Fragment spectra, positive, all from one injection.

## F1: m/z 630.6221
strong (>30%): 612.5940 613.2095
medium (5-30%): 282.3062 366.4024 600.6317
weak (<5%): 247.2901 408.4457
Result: Best ion formula, uncertain: C42H80NO2+. This scan alone may not settle the call. Some main peaks are unassigned, so the spectrum may be mixed. Retention time: 24.6 min.

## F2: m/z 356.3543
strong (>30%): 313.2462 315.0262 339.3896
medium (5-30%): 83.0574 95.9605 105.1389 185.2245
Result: Ion formula C22H46NO2+; adduct and structure open. Some main peaks are unassigned, so the spectrum may be mixed. Retention time: 24.7 min.

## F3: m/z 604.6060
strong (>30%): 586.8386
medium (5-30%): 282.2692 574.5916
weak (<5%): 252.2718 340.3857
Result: Ion formula C40H78NO2+; adduct and structure open. This scan alone may not settle the call. Some main peaks are unassigned, so the spectrum may be mixed. Retention time: 24.7 min.

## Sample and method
Organism: Homo sapiens
Mass spectrometer: LTQ Orbitrap Velos
Material: cells
Time: 48 h
Strain: HEK293T
Treatment: viral protein N plasmid
Dataset: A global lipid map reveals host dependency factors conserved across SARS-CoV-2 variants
